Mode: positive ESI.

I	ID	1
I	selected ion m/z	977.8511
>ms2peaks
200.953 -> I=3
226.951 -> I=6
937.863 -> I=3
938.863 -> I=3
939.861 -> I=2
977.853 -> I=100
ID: Likely siloxane background ion. A better scan would help confirm this. (p = 0.93). Observed at 788 s.

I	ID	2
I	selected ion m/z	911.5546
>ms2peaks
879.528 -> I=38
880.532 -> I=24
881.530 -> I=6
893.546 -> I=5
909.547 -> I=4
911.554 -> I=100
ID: Mass differences fit H2O to 893.546, CH4O to 879.528. No confident formula. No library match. Observed at 645 s.

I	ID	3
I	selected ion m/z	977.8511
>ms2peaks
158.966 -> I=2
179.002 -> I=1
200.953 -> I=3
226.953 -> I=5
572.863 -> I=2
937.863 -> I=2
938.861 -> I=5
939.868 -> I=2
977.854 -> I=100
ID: Likely siloxane background ion. A better scan would help confirm this. (p = 0.93). Observed at 792 s.

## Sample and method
Sample origin: Streptomyces
Mass spectrometer: Bruker maXis ESI Quadrupole TOF
Material: agar culture extract
Medium: YPM agar
Extract: methanol, solid phase extraction
Keywords: Streptomyces, Insect-associated
